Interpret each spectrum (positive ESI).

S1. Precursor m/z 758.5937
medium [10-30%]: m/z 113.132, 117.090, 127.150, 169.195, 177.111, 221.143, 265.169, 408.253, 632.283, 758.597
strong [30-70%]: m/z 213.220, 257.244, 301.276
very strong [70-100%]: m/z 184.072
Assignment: Fragments with one fitting formula: 169.195 C12H25+, 113.132 C8H17+. No confident formula. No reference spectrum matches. Elutes at 11.2 min.

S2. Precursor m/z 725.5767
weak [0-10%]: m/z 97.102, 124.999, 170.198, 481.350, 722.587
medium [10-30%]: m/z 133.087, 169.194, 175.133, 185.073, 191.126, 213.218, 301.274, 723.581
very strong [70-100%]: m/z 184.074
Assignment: Fragments with one fitting formula: 169.194 C12H25+, 97.102 C7H13+. No confident formula. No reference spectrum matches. Elutes at 12.2 min.

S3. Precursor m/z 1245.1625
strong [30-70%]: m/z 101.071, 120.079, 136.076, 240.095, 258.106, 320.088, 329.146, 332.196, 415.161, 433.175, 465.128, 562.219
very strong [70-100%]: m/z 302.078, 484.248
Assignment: Fragments with one fitting formula: 101.071 C4H9N2O+. No confident formula. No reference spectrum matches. Elutes at 7.5 min.

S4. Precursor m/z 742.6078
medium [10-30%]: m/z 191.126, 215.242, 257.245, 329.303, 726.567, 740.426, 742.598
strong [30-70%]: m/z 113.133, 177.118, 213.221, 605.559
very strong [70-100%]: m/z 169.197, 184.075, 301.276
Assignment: Fragments with one fitting formula: 113.133 C8H17+. No confident formula. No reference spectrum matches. Elutes at 12.2 min.

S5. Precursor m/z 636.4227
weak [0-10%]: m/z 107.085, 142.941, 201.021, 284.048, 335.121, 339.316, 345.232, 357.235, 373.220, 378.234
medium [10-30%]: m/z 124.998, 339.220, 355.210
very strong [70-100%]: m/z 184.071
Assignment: Best ion formula, uncertain: C32H63NO9P+. Likely class: Glycerophospholipids. Elutes at 9.8 min.
Peak formulas, by exact mass: 355.210 C19H31O6+ | 124.998 C2H6O4P+ | 107.085 C8H11+

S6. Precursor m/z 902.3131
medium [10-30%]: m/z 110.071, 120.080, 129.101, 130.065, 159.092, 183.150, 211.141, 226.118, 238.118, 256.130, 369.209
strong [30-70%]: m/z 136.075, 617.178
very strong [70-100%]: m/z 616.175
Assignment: Fragments with one fitting formula: 130.065 C9H8N+, 120.080 C8H10N+. Often a marker: 130.065 (indole methylene), 120.080 (phenylalanine immonium); isomers are possible. No confident formula. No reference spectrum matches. Elutes at 7.4 min.

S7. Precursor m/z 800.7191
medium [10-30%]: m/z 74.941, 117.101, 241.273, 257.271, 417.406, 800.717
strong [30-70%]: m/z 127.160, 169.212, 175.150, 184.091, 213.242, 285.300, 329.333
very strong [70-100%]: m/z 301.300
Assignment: Fragments with one fitting formula: 117.101 C5H13N2O+. No confident formula. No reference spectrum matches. Elutes at 12.5 min.

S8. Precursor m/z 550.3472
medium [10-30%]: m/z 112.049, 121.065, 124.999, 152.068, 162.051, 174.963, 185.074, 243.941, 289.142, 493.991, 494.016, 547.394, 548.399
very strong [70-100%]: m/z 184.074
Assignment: A weak lead: PC 19:1, C27H52NO8P, [M+H]+. Elutes at 9.3 min.
Peak formulas, by exact mass: 174.963 CH4O8P+ | 124.999 C2H6O4P+ | 121.065 C8H9O+

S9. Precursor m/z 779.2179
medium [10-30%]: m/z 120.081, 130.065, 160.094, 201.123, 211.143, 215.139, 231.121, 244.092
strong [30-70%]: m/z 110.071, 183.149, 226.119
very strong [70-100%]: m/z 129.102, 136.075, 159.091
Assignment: Fragments with one fitting formula: 159.091 C10H11N2+, 130.065 C9H8N+, 120.081 C8H10N+. Often a marker: 159.091 (tryptophan immonium), 130.065 (indole methylene), 120.081 (phenylalanine immonium); isomers are possible. No confident formula. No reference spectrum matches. Elutes at 7.4 min.

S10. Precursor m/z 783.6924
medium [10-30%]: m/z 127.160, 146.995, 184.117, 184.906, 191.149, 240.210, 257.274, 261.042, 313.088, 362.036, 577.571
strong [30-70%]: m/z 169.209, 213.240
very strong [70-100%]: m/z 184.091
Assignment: No confident formula. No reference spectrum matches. Elutes at 12.5 min.

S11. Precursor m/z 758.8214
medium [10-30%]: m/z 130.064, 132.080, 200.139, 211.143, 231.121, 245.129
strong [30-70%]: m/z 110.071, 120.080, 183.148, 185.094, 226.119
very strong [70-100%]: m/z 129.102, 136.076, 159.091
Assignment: Fragments with one fitting formula: 132.080 C9H10N+, 120.080 C8H10N+. Often a marker: 120.080 (phenylalanine immonium); isomers are possible. No confident formula. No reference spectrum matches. Elutes at 7.4 min.

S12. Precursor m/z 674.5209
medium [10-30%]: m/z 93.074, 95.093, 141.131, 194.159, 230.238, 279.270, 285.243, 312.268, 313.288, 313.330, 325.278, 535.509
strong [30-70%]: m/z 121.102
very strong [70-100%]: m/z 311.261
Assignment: Fragments with one fitting formula: 121.102 C9H13+. No confident formula. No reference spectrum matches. Elutes at 13.4 min.

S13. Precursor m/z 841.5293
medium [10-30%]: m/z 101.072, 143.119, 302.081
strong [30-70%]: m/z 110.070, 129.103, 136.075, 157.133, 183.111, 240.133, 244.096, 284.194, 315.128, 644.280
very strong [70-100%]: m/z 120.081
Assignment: Fragments with one fitting formula: 120.081 C8H10N+. Often a marker: 120.081 (phenylalanine immonium); isomers are possible. No confident formula. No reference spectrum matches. Elutes at 7.5 min.

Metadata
Species: Homo sapiens
Mass spectrometer: maXis
Material: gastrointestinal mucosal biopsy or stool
Method: aqueous extract, maXis
Dataset: Human dataset
Keywords: Human, Gastrointestinal tract
Repository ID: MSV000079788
